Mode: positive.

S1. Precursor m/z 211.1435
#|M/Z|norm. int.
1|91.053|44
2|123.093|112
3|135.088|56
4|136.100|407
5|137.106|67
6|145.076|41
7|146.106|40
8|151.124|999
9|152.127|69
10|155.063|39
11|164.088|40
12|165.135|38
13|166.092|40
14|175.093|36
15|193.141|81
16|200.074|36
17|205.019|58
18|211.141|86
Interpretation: Mass differences fit C2H4O2 to 151.124. Best ion formula, uncertain: C11H19N2O2+. This ion alone may not settle the call. Confidence 0.61. Elutes at 1.1 min.

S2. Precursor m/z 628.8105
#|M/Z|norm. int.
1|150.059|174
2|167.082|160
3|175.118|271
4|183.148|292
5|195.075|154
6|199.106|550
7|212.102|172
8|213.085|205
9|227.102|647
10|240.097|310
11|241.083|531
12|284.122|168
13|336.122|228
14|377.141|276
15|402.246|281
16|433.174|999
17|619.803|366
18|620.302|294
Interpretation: No confident match or formula. Elutes at 2.8 min.

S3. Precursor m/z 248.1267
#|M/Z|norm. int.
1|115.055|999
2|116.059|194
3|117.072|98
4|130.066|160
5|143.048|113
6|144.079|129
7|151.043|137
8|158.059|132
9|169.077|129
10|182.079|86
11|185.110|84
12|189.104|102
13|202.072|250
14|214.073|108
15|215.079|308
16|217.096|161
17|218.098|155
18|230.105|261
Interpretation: Main product ions: 158.059 C10H8NO+, 144.079 C10H10N+, 130.066 C9H8N+, 115.055 C9H7+. Best ion formula, uncertain: C14H18NO3+. Elutes at 0.9 min.

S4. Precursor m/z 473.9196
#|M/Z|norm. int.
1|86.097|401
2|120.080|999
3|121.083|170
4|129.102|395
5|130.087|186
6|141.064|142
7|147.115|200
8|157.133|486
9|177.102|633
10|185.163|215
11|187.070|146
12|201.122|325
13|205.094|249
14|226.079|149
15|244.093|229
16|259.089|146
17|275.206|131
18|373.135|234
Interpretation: By mass alone: 130.087 C6H12NO2+, 86.097 C5H12N+. Commonly read as 86.097 (leucine or isoleucine immonium), though other structures fit. Elutes at 2.9 min.

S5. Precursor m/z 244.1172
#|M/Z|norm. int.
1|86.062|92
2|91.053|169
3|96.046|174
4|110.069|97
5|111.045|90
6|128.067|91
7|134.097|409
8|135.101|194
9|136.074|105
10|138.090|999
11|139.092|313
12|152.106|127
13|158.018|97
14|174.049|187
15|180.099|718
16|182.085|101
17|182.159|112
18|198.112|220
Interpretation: Mass differences fit CH2O2 to 198.112. Peaks explained: 198.112 C10H16NO3+, 138.090 C8H12NO+, 134.097 C9H12N+, 96.046 C5H6NO+. Best ion formula, uncertain: C11H18NO5+. Confidence 0.80. Elutes at 2.2 min.

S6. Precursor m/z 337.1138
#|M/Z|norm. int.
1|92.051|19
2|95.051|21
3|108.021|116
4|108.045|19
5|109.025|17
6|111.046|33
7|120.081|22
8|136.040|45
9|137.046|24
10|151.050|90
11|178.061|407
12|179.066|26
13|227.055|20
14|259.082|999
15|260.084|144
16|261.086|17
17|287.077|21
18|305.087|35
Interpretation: Best ion formula, uncertain: C17H18N2NaO4+. This ion alone may not settle the call. Confidence 0.73. Elutes at 3.1 min.

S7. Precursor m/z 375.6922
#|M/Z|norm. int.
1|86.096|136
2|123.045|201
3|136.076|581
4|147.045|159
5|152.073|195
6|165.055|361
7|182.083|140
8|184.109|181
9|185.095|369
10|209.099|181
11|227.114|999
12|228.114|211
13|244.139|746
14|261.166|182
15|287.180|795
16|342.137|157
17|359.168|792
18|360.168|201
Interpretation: By mass alone: 86.096 C5H12N+. Elutes at 2.5 min.

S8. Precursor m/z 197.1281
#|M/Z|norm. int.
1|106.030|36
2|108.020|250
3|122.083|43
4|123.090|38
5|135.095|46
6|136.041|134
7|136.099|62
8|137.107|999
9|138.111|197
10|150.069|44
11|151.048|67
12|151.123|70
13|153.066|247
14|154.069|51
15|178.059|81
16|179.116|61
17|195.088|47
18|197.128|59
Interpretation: Mass differences fit C2H4O2 to 137.107. Ion C10H17N2O2+, likely [M+H]+ of C10H16N2O2; structure open. Confidence 0.79. Elutes at 0.7 min.

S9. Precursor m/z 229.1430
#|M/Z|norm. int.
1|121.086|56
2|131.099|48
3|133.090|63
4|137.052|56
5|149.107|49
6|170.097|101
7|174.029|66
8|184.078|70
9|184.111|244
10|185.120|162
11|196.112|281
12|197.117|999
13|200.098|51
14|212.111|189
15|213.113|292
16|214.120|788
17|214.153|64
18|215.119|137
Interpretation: Mass differences fit CH4O to 197.117. Best ion formula, uncertain: C15H18NO+. The selected precursor is its M+1 isotope peak. Confidence 0.62. Elutes at 3.3 min.

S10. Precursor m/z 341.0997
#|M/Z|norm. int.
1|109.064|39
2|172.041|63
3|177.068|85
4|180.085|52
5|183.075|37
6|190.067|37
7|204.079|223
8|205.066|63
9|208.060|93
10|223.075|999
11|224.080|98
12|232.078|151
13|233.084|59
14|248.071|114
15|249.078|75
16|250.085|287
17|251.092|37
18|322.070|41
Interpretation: Best ion formula, uncertain: C19H17O6+. This scan alone may not settle the call. Confidence 0.76. Elutes at 3.3 min.

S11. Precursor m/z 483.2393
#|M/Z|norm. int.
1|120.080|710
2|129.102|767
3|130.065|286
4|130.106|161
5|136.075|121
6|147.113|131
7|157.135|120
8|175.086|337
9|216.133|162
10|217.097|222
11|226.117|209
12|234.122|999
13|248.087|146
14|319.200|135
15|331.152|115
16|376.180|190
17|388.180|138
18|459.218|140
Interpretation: No confident match or formula. Elutes at 2.5 min.

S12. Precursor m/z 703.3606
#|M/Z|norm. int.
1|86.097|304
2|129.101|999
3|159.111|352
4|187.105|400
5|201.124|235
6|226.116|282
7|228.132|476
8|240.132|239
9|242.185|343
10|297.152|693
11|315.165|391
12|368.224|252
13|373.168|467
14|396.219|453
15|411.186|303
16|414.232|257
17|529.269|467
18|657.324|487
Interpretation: Mass differences fit C2H6O to 657.324. By mass alone: 86.097 C5H12N+. Commonly read as 86.097 (leucine or isoleucine immonium), though other structures fit. Elutes at 3.0 min.

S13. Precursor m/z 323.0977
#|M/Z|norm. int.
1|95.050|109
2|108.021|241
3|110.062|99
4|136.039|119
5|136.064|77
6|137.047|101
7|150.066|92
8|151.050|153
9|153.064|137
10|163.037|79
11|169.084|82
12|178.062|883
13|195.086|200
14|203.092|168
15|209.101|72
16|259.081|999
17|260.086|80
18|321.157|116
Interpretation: Mass differences fit CH2O2 + H2O to 259.081. Ranked ion formulas (unconfirmed): C11H20N2O7P+ (88% of fragment height); C13H15N4O6+ (88% of fragment height). Elutes at 2.4 min.

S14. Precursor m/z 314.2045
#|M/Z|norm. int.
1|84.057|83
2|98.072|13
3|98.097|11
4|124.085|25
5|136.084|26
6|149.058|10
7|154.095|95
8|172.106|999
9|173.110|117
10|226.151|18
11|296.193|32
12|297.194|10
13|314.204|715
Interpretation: Tentatively CC(C)=CCCC(C(=O)O)C1CN(CC(O)CCO)C(=N)N1 (C15H27N3O4, [M+H]+). Confidence 0.54. Elutes at 3.0 min.
Ranked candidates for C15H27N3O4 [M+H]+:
CC(C)=CCCC(C(=O)O)C1CN(CC(O)CCO)C(=N)N1, p=54%
other, p=46%

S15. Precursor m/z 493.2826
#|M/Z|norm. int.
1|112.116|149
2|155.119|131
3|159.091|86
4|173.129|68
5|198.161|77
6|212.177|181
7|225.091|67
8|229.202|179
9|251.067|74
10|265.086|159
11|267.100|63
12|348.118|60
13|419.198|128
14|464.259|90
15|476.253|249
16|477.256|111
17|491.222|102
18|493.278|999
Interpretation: Mass differences fit NH3 to 476.253. Ranked ion formulas (unconfirmed): C24H42N2NaO7+ (83% of fragment height); C25H41N4O4S+ (79% of fragment height); C21H41N4O9+ (80% of fragment height). Top candidate: [M+Na]+ of C24H42N2O7. Under C24H42N2NaO7+: assigned ions: 464.259 C23H39NNaO7+, 419.198 C21H32NaO7+, 265.086 C17H13O3+, 225.091 C15H13O2+, 159.091 C10H11N2+. Elutes at 1.4 min.

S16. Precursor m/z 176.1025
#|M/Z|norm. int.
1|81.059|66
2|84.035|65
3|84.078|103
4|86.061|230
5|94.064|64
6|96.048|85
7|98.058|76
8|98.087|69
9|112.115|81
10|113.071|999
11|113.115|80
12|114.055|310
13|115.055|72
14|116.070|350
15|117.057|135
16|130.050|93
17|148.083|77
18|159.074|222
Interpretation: [M+H]+ of C6H13N3O3, probably Citrulline, NC(=O)NCCCC(N)C(=O)O. Class: Carboxylic acids and derivatives. Confidence 0.76. Elutes at 0.3 min.
Ranked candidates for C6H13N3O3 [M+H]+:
Citrulline, NC(=O)NCCCC(N)C(=O)O, p=76%
other, p=24%

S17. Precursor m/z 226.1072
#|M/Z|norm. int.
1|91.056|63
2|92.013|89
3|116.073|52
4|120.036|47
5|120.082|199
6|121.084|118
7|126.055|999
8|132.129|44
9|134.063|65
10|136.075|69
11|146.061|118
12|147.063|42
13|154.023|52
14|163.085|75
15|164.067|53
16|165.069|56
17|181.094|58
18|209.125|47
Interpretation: Main product ions: 136.075 C8H10NO+, 126.055 C6H8NO2+, 121.084 C5H13O3+. Best ion formula, uncertain: C11H16NO4+. Confidence 0.54. Elutes at 0.7 min.

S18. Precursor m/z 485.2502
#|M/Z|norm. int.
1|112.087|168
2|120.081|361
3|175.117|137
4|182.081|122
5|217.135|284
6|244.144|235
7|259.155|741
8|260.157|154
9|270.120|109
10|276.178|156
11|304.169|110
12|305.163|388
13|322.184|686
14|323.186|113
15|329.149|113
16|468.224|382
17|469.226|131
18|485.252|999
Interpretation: Mass differences fit NH3 to 468.224. Ranked ion formulas (unconfirmed): C23H37N2O9+ (93% of fragment height). Elutes at 2.2 min.

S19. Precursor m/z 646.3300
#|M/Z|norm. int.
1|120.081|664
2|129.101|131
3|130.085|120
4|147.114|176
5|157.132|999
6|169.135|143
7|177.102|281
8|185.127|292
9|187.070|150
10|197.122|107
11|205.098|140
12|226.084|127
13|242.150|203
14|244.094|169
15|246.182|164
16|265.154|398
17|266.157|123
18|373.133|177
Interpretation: By mass alone: 169.135 C9H17N2O+. Elutes at 3.2 min.

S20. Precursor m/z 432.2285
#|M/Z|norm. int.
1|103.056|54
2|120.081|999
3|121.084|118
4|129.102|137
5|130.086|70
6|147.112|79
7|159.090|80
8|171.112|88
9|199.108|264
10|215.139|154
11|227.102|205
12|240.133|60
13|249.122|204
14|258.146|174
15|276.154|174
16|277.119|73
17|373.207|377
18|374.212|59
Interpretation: Ranked ion formulas (unconfirmed): C23H34N3O3S+ (96% of fragment height). Elutes at 2.9 min.

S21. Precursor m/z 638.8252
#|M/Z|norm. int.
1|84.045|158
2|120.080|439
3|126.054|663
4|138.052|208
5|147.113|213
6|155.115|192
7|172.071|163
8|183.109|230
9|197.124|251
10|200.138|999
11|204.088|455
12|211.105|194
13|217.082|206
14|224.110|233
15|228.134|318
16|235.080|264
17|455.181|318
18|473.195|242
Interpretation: By mass alone: 84.045 C4H6NO+. Commonly read as 84.045 (glutamate or glutamine fragment), though other structures fit. Elutes at 3.0 min.

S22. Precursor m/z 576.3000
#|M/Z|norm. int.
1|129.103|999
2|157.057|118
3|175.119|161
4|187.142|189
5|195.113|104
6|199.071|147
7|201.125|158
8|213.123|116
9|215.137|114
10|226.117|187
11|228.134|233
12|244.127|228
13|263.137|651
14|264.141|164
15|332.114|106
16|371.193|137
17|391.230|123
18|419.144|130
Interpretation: Unknown. Elutes at 2.7 min.

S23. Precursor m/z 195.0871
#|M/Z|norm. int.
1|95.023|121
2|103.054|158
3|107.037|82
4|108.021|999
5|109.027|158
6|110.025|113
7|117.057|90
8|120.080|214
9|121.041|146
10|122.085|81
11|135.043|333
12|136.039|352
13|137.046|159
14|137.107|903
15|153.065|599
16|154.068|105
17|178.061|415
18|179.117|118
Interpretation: Mass differences fit NH3 to 178.061. Ion C8H11N4O2+, likely [M+H]+ of C8H10N4O2; structure open. This scan alone may not settle the call. Confidence 0.72. Elutes at 0.7 min.

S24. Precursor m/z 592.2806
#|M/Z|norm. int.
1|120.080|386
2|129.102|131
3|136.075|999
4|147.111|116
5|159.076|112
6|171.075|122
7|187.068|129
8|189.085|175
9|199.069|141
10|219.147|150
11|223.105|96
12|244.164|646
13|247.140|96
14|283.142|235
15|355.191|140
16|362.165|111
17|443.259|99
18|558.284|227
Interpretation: By mass alone: 147.111 C6H15N2O2+. Elutes at 3.0 min.

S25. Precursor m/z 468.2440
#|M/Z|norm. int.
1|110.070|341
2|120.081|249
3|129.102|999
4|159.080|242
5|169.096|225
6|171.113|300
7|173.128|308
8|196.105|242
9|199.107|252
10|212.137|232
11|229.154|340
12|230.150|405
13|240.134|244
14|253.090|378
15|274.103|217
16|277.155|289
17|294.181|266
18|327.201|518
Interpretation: Unassigned. Elutes at 2.7 min.

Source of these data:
Source: Mus musculus
Instrument: impact
Method: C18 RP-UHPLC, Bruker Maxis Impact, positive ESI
Extract: methanol-water (1:1)
Health: healthy
Material: caecum tissue
Title: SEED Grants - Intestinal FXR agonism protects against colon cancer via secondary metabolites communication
Tags: SEED Grants, Mouse, GNPS, Metabolomics
